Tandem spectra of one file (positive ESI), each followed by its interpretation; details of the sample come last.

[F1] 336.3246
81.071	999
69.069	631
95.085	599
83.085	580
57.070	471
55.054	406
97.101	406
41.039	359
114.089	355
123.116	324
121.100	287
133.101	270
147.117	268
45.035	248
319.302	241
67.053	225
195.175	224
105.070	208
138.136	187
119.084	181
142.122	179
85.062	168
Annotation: The ion is C22H42NO+. Confidence 0.99. It comes off at 131.5 min.
Peak assignments: 195.175 = C13H23O+; 147.117 = C11H15+; 142.122 = C8H16NO+; 133.101 = C10H13+; 123.116 = C9H15+; 105.070 = C8H9+; 97.101 = C7H13+; 95.085 = C7H11+; 83.085 = C6H11+; 69.069 = C5H9+; 57.070 = C4H9+; 55.054 = C4H7+; 41.039 = C3H5+

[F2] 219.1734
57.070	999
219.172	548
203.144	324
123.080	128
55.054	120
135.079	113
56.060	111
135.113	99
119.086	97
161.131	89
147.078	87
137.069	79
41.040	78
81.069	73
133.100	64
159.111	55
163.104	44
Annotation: Fragments with one fitting formula: 161.131 C12H17+, 119.086 C9H11+, 81.069 C6H9+, 57.070 C4H9+, 55.054 C4H7+. Formula: undetermined. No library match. It comes off at 131.3 min.

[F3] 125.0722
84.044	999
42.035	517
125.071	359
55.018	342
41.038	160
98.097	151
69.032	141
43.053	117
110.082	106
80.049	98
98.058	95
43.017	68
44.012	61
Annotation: Fragments with one fitting formula: 80.049 C5H6N+, 55.018 C3H3O+, 42.035 C2H4N+. Formula: undetermined. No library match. It comes off at 128.8 min.

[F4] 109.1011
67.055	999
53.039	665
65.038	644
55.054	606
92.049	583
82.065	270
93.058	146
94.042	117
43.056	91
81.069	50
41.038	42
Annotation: Tentative composition C8H13+. The call may need more than this one scan. It comes off at 129.3 min.

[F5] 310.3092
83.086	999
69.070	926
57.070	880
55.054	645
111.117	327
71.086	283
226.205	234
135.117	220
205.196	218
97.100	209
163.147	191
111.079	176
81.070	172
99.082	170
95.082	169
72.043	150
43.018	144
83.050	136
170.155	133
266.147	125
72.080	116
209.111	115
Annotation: A weak lead: FA 20:1 amide, C20H39NO, [M+H]+. Confidence 0.58. It comes off at 130.3 min.
Peak assignments: 170.155 = C10H20NO+; 135.117 = C10H15+; 111.117 = C8H15+; 97.100 = C7H13+; 83.086 = C6H11+; 81.070 = C6H9+; 72.080 = C4H10N+; 71.086 = C5H11+; 69.070 = C5H9+; 57.070 = C4H9+; 55.054 = C4H7+; 43.018 = C2H3O+

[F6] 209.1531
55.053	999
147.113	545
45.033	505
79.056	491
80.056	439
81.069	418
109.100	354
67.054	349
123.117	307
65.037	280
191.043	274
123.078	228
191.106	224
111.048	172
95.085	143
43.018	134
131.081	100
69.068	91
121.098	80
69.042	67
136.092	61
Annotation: Tentative composition C13H21O2+. It comes off at 132.0 min.

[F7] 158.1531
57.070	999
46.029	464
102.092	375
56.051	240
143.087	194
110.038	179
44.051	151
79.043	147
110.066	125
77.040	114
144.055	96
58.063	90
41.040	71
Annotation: Ion C9H20NO+, likely [M+H]+ of C9H19NO; structure open. A better scan would help confirm this. Confidence 0.92. It comes off at 130.2 min.
Peak assignments: 102.092 = C5H12NO+ (loss of C4H8); 57.070 = C4H9+; 46.029 = CH4NO+

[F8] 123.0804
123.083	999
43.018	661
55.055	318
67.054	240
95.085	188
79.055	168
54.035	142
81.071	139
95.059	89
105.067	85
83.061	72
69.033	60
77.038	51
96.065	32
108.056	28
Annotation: Precursor loses CO to 95.085, C2H2O to 81.071. Fragments with one fitting formula: 95.085 C7H11+, 83.061 C4H7N2+, 77.038 C6H5+, 67.054 C5H7+, 55.055 C4H7+, 43.018 C2H3O+. Formula: undetermined. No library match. It comes off at 132.0 min.

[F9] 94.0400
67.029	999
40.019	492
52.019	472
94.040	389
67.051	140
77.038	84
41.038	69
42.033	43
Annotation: Ion C4H4N3+, likely [M+H]+ of C4H3N3; structure open. Confidence 0.89. It comes off at 130.9 min.
Structure candidates for C4H3N3 [M+H]+, most likely first: 2-(aminomethylidene)propanedinitrile, N#CC(C#N)=CN, p=0.08; 1H-imidazole-5-carbonitrile, N#Cc1cnc[nH]1, p=0.06; not listed, p=0.86
Peak assignments: 94.040 = precursor; 67.029 = C3H3N2+ (loss of HCN); 52.019 = C3H2N+ (loss of CH2N2); 40.019 = C2H2N+ (loss of C2H2N2)

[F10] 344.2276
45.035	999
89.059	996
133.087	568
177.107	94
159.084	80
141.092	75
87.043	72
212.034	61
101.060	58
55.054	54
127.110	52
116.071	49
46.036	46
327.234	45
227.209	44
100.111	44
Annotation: Fragments with one fitting formula: 133.087 C6H13O3+, 89.059 C4H9O2+, 87.043 C4H7O2+, 55.054 C4H7+. Commonly read as 133.087 (polyethylene glycol unit), 89.059 (polyethylene glycol unit), though other structures fit. Formula: undetermined. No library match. It comes off at 129.7 min.

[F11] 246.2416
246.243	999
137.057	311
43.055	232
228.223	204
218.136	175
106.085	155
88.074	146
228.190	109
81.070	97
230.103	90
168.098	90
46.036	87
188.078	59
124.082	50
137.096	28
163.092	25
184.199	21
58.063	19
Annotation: Tentative composition C14H32NO2+. It comes off at 130.5 min.

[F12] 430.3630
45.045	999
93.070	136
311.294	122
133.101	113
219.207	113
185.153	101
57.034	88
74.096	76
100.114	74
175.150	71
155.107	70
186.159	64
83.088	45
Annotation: Tentative formulas, best first: C23H48N3O4+ (65% of fragment height). Top candidate: [M+H]+ of C23H47N3O4. Under C23H48N3O4+: assigned ions: 311.294 C20H39O2+, 219.207 C11H27N2O2+, 186.159 C9H20N3O+, 185.153 C11H21O2+, 155.107 C9H15O2+, 133.101 C10H13+, 93.070 C7H9+, 74.096 C4H12N+. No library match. It comes off at 129.2 min.

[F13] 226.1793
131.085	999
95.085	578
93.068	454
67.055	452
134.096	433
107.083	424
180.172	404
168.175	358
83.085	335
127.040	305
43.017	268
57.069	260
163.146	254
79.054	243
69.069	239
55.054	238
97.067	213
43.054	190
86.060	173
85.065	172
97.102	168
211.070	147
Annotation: The ion is C13H24NO2+. It comes off at 129.8 min.

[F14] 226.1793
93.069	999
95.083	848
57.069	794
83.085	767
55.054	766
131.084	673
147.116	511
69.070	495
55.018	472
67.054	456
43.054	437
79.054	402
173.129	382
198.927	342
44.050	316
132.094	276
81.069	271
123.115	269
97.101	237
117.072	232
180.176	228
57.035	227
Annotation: Tentative composition C13H24NO2+. Confidence 0.90. It comes off at 132.1 min.
Peak assignments: 147.116 = C11H15+ (loss of C2H9NO2); 97.101 = C7H13+; 93.069 = C7H9+; 83.085 = C6H11+; 81.069 = C6H9+; 79.054 = C6H7+; 69.070 = C5H9+; 67.054 = C5H7+; 57.069 = C4H9+; 55.054 = C4H7+; 55.018 = C3H3O+; 43.054 = C3H7+

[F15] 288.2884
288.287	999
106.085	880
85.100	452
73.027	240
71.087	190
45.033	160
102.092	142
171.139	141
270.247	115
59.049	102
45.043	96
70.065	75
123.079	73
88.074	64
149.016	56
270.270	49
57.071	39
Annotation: Fragments with one fitting formula: 85.100 C6H13+, 73.027 C3H5O2+, 70.065 C4H8N+, 59.049 C3H7O+, 45.033 C2H5O+. Formula: undetermined. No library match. It comes off at 130.4 min.

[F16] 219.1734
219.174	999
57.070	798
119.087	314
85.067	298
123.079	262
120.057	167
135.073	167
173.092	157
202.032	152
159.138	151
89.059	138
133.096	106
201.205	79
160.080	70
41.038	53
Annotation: Tentative composition C15H23O+. It comes off at 128.8 min.

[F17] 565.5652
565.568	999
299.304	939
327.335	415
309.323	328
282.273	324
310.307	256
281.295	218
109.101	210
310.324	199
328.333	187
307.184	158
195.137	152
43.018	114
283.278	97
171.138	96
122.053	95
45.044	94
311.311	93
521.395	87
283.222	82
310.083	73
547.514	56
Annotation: Ion C36H73N2O2+, likely [M+H]+ of C36H72N2O2; structure open. Class: Fatty Acyls. Confidence 0.82. It comes off at 128.9 min.
Structure candidates for C36H72N2O2 [M+H]+, most likely first: N-[2-(hexadecanoylamino)ethyl]octadecanamide, CCCCCCCCCCCCCCCCCC(=O)NCCNC(=O)CCCCCCCCCCCCCCC, p=0.21; N-[4-(hexadecanoylamino)butyl]hexadecanamide, CCCCCCCCCCCCCCCC(=O)NCCCCNC(=O)CCCCCCCCCCCCCCC, p=0.07; not listed, p=0.72
Peak assignments: 565.568 = precursor; 327.335 = C20H43N2O+; 299.304 = C18H39N2O+; 281.295 = C18H37N2+; 195.137 = C12H19O2+; 171.138 = C10H19O2+; 109.101 = C8H13+; 43.018 = C2H3O+

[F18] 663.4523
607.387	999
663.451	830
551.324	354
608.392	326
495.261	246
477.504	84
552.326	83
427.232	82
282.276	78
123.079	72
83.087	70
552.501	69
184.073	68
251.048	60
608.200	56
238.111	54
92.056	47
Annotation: Tentatively Tris(2,4-di-tert-butylphenyl)phosphate, CC(C)(C)c1ccc(OP(=O)(Oc2ccc(C(C)(C)C)cc2C(C)(C)C)Oc2ccc(C(C)(C)C)cc2C(C)(C)C)c(C(C)(C)C)c1 or a related isomer (C42H63O4P, [M+H]+). A better scan would help confirm this. Confidence 0.54. It comes off at 128.5 min.
Structure candidates for C42H63O4P [M+H]+, most likely first: Tris(2,4-di-tert-butylphenyl)phosphate, CC(C)(C)c1ccc(OP(=O)(Oc2ccc(C(C)(C)C)cc2C(C)(C)C)Oc2ccc(C(C)(C)C)cc2C(C)(C)C)c(C(C)(C)C)c1, p=0.38; tris(2,5-ditert-butylphenyl) phosphate, CC(C)(C)c1ccc(C(C)(C)C)c(OP(=O)(Oc2cc(C(C)(C)C)ccc2C(C)(C)C)Oc2cc(C(C)(C)C)ccc2C(C)(C)C)c1, p=0.04; not listed, p=0.58
Peak assignments: 663.451 = precursor; 607.387 = C38H56O4P+ (loss of C4H8)

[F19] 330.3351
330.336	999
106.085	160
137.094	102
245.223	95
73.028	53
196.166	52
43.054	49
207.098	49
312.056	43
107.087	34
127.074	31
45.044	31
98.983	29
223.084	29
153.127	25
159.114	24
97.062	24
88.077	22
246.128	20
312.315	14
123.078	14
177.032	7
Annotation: Tentative composition C20H44NO2+. It comes off at 131.0 min.

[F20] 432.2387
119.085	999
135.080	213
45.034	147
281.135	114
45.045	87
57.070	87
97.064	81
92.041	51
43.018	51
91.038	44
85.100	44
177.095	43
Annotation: Fragments with one fitting formula: 119.085 C9H11+, 57.070 C4H9+, 45.034 C2H5O+, 43.018 C2H3O+. Formula: undetermined. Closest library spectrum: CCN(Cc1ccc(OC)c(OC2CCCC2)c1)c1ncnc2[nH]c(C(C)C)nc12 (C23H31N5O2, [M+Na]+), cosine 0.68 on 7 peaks; too weak to name it. It comes off at 131.8 min.

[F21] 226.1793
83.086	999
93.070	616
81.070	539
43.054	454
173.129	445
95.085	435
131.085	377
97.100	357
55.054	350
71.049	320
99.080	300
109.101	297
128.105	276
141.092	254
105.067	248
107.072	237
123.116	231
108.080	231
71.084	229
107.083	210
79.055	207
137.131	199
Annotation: Ion C13H24NO2+, likely [M+H]+ of C13H23NO2; structure open. Confidence 0.83. It comes off at 131.5 min.
Peak assignments: 131.085 = C10H11+ (loss of C3H13NO2); 123.116 = C9H15+; 109.101 = C8H13+; 108.080 = C7H10N+; 107.072 = C7H9N+•; 99.080 = C6H11O+; 97.100 = C7H13+; 95.085 = C7H11+; 93.070 = C7H9+; 83.086 = C6H11+; 81.070 = C6H9+; 79.055 = C6H7+; 71.049 = C4H7O+; 55.054 = C4H7+; 43.054 = C3H7+

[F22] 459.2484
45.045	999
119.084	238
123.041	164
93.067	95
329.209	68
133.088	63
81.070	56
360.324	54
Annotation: Tentative composition C26H31N6O2+. The call may need more than this one scan. Confidence 0.55. It comes off at 129.6 min.
Peak assignments: 93.067 = C2H9N2O2+; 81.070 = C6H9+

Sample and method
Sample origin: Homo sapiens
MS platform: 6545 Q-TOF LC/MS
Study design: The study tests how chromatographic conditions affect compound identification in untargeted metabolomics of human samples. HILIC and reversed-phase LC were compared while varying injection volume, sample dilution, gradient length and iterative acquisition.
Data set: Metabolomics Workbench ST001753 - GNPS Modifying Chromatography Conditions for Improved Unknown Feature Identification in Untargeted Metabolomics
